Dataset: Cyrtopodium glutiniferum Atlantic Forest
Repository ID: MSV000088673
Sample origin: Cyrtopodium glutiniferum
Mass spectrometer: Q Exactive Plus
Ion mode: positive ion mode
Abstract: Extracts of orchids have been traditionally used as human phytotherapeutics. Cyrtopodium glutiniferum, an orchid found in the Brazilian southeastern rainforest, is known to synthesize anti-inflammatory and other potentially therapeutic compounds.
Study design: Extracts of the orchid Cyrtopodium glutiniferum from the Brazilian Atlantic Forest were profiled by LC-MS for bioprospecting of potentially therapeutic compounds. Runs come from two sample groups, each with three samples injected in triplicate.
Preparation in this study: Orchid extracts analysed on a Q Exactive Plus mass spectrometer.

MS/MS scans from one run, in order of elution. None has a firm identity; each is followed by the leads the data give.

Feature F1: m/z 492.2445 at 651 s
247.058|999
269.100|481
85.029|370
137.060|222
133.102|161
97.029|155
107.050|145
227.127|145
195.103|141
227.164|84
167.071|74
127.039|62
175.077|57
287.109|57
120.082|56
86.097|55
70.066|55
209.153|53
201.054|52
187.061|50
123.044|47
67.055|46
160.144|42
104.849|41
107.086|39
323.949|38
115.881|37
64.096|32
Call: Best ion formula, uncertain: C22H38NO11+. This scan alone may not settle the call.

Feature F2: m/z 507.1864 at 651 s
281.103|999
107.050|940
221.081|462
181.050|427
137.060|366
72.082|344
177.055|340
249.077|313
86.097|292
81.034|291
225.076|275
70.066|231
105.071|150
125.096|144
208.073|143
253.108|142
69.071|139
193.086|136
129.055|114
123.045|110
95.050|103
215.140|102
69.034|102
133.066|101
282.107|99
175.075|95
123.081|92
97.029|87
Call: Fragments with one fitting formula: 129.055 C6H9O3+, 125.096 C8H13O+, 123.081 C8H11O+, 123.045 C7H7O2+, 107.050 C7H7O+, 105.071 C8H9+, 97.029 C5H5O2+, 95.050 C6H7O+, 86.097 C5H12N+, 81.034 C5H5O+, 72.082 C4H10N+, 70.066 C4H8N+, 69.034 C4H5O+. No formula scored well. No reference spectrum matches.

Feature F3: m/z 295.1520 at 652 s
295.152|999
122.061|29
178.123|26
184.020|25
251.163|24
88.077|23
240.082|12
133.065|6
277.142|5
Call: Best ion formula, uncertain: C14H24NaO5+. Another ion of the same compound would help confirm this.

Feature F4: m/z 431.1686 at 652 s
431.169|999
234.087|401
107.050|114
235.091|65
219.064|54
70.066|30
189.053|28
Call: Tentatively COc1cc(C(O)C(CO)Oc2c(OC)cc(CCCO)cc2OC)ccc1O or a related isomer (C21H28O8, [M+Na]+).
Assigned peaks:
- 107.050 = C7H7O+
- 189.053 = C9H10NaO3+
- 219.064 = C10H12NaO4+
- 234.087 = C11H15NaO4+•
- 431.169 = precursor
Ranked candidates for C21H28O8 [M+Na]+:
- COc1cc(C(O)C(CO)Oc2c(OC)cc(CCCO)cc2OC)ccc1O 0.40
- something else 0.60

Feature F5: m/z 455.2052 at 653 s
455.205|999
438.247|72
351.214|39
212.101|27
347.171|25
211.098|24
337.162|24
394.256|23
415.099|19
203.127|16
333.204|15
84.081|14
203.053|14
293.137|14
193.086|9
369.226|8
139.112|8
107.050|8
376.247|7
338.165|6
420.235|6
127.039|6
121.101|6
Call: Fragments with one fitting formula: 107.050 C7H7O+, 84.081 C5H10N+. No formula scored well. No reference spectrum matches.

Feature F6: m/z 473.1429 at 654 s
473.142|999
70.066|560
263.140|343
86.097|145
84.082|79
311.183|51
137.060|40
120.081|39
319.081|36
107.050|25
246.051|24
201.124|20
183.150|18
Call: Fragments with one fitting formula: 120.081 C8H10N+, 86.097 C5H12N+, 84.082 C5H10N+. No formula scored well. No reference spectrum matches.

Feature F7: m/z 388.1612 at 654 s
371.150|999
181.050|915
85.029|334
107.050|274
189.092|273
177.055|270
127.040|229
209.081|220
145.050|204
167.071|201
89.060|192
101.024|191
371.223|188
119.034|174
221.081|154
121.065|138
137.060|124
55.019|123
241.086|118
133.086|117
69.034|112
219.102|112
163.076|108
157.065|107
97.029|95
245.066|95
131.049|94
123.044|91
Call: C17H26NO9+; most likely C17H22O9 as [M+NH4]+. No structure assigned.
Assigned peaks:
- 55.019 = C3H3O+
- 69.034 = C4H5O+
- 85.029 = C4H5O2+
- 89.060 = C4H9O2+
- 97.029 = C5H5O2+
- 101.024 = C4H5O3+
- 107.050 = C7H7O+
- 119.034 = C4H7O4+
- 121.065 = C8H9O+
- 123.044 = C7H7O2+
- 127.040 = C6H7O3+
- 131.049 = C9H7O+
- 133.086 = C6H13O3+
- 137.060 = C8H9O2+
- 145.050 = C6H9O4+
- 157.065 = C11H9O+
- 163.076 = C10H11O2+
- 167.071 = C9H11O3+
- 177.055 = C10H9O3+
- 181.050 = C9H9O4+
- 189.092 = C12H13O2+
- 209.081 = C11H13O4+
- 219.102 = C13H15O3+
- 221.081 = C12H13O4+
- 241.086 = C15H13O3+

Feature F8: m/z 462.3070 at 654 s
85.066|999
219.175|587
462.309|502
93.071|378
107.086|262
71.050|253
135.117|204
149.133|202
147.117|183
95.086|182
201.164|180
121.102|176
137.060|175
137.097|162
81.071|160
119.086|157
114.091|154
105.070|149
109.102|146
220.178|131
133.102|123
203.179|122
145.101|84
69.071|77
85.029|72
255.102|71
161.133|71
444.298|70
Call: Best ion formula, uncertain: C23H44NO8+. The call may need more than this one scan.
Assigned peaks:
- 69.071 = C5H9+
- 71.050 = C4H7O+
- 81.071 = C6H9+
- 85.029 = C4H5O2+
- 85.066 = C5H9O+
- 93.071 = C7H9+
- 95.086 = C7H11+
- 105.070 = C8H9+
- 107.086 = C8H11+
- 109.102 = C8H13+
- 119.086 = C9H11+
- 121.102 = C9H13+
- 133.102 = C10H13+
- 135.117 = C10H15+
- 137.060 = C8H9O2+
- 137.097 = C9H13O+
- 145.101 = C11H13+
- 147.117 = C11H15+
- 149.133 = C11H17+
- 161.133 = C12H17+
- 201.164 = C15H21+
- 219.175 = C15H23O+
- 444.298 = C23H42NO7+ (loss of H2O)
- 462.309 = precursor

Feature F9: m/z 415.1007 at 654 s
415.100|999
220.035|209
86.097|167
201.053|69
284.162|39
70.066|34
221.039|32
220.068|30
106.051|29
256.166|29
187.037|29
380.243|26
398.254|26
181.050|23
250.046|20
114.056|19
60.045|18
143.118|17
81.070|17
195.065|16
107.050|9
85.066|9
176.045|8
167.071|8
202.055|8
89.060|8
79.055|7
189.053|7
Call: Fragments with one fitting formula: 114.056 C5H8NO2+, 106.051 C3H8NO3+, 86.097 C5H12N+, 81.070 C6H9+, 70.066 C4H8N+, 60.045 C2H6NO+. No formula scored well. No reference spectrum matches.

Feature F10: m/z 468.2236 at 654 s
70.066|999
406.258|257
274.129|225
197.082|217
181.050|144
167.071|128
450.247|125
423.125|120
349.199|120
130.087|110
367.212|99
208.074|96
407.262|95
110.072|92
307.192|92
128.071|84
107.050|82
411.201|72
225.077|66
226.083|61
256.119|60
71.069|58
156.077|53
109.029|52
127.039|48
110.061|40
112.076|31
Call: Fragments with one fitting formula: 156.077 C6H10N3O2+, 130.087 C6H12NO2+, 128.071 C6H10NO2+, 110.072 C5H8N3+, 109.029 C6H5O2+, 107.050 C7H7O+, 70.066 C4H8N+. No formula scored well. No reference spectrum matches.

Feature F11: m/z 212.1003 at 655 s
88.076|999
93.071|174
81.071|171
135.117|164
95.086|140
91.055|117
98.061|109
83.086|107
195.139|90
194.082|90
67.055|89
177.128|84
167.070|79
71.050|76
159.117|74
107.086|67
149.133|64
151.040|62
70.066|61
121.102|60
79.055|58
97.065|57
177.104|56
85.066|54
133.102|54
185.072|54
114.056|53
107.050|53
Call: Fragments with one fitting formula: 135.117 C10H15+, 114.056 C5H8NO2+, 98.061 C5H8NO+, 88.076 C4H10NO+, 85.066 C5H9O+, 71.050 C4H7O+. No formula scored well. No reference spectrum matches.

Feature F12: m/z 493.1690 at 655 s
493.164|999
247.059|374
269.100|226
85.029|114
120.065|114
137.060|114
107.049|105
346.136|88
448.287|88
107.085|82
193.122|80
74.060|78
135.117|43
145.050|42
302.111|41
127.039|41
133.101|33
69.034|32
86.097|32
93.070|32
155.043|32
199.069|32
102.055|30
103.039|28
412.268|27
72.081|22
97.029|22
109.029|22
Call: Fragments with one fitting formula: 109.029 C6H5O2+, 103.039 C4H7O3+, 102.055 C4H8NO2+, 97.029 C5H5O2+, 93.070 C7H9+, 86.097 C5H12N+, 85.029 C4H5O2+, 74.060 C3H8NO+, 72.081 C4H10N+, 69.034 C4H5O+. No formula scored well. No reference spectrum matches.

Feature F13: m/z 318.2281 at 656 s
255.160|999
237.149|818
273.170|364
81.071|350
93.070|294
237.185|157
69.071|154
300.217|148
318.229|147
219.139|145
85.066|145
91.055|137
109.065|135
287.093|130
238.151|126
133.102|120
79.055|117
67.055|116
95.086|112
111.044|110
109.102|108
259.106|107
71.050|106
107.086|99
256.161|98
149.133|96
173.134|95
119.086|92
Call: C16H32NO5+; most likely C16H28O5 as [M+NH4]+. No structure assigned.
Assigned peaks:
- 67.055 = C5H7+
- 69.071 = C5H9+
- 71.050 = C4H7O+
- 79.055 = C6H7+
- 81.071 = C6H9+
- 85.066 = C5H9O+
- 91.055 = C7H7+
- 93.070 = C7H9+
- 95.086 = C7H11+
- 107.086 = C8H11+
- 109.065 = C7H9O+
- 109.102 = C8H13+
- 111.044 = C6H7O2+
- 119.086 = C9H11+
- 133.102 = C10H13+
- 149.133 = C11H17+
- 173.134 = C13H17+
- 219.139 = C14H19O2+ (loss of C2H13NO3)
- 237.149 = C14H21O3+ (loss of C2H11NO2)
- 237.185 = C15H25O2+ (loss of CH7NO3)
- 255.160 = C14H23O4+ (loss of C2H9NO)
- 273.170 = C14H25O5+ (loss of C2H7N)
- 318.229 = precursor

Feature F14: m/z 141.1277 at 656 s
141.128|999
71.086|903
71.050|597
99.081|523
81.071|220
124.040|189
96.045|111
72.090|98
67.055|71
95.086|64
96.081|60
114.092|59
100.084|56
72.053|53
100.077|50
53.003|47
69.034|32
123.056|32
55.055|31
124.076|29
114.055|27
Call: C9H17O+; most likely C9H16O as [M+H]+. No structure assigned.
Assigned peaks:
- 67.055 = C5H7+ (loss of C4H10O)
- 71.050 = C4H7O+ (loss of C5H10)
- 71.086 = C5H11+ (loss of C4H6O)
- 81.071 = C6H9+ (loss of C3H8O)
- 95.086 = C7H11+ (loss of C2H6O)
- 99.081 = C6H11O+ (loss of C3H6)
- 141.128 = precursor
Ranked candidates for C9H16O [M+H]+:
- 1-Nonen-4-one, C=CCC(=O)CCCCC 0.12
- something else 0.88

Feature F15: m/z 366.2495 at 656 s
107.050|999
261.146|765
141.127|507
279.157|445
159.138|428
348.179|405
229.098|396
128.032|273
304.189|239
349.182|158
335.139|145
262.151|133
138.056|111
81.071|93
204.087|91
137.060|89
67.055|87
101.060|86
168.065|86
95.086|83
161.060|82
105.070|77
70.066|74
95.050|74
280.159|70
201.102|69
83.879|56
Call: Fragments with one fitting formula: 138.056 C7H8NO2+, 107.050 C7H7O+, 105.070 C8H9+, 101.060 C5H9O2+, 95.086 C7H11+, 95.050 C6H7O+, 81.071 C6H9+, 70.066 C4H8N+, 67.055 C5H7+. No formula scored well. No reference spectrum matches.

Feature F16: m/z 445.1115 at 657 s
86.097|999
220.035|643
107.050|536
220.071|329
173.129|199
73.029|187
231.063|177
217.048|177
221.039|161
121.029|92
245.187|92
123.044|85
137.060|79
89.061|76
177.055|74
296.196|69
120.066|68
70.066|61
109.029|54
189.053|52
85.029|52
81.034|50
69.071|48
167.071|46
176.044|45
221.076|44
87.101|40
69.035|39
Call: Fragments with one fitting formula: 173.129 C8H17N2O2+, 120.066 C4H10NO3+, 109.029 C6H5O2+, 107.050 C7H7O+, 89.061 C4H9O2+, 86.097 C5H12N+, 85.029 C4H5O2+, 81.034 C5H5O+, 73.029 C3H5O2+. Tentative formulas, best first: C18H25N2O7S2+ (90% of fragment height). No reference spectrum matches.

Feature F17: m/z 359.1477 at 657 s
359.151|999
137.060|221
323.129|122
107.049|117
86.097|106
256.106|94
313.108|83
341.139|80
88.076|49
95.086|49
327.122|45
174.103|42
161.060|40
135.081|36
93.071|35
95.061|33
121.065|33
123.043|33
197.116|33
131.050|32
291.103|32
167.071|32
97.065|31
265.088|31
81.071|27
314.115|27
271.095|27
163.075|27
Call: Neutral losses: H2O to 341.139, CH4O to 327.122, C2H6O to 313.108. Fragments with one fitting formula: 174.103 C10H12N3+, 167.071 C9H11O3+, 135.081 C9H11O+, 121.065 C8H9O+, 107.049 C7H7O+, 97.065 C6H9O+, 95.086 C7H11+, 95.061 C5H7N2+, 93.071 C7H9+, 88.076 C4H10NO+, 86.097 C5H12N+, 81.071 C6H9+. No formula scored well. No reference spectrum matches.

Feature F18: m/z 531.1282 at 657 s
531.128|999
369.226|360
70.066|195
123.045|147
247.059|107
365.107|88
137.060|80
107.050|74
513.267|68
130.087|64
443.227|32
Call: Fragments with one fitting formula: 130.087 C6H12NO2+, 123.045 C7H7O2+, 107.050 C7H7O+. No formula scored well. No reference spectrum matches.

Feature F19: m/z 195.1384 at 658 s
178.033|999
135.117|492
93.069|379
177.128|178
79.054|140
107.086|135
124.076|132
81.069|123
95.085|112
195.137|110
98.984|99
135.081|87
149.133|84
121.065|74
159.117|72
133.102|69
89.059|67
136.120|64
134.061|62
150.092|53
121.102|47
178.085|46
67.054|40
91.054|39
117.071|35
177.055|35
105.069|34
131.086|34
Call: Ion formula C12H19O2+; adduct and structure open.
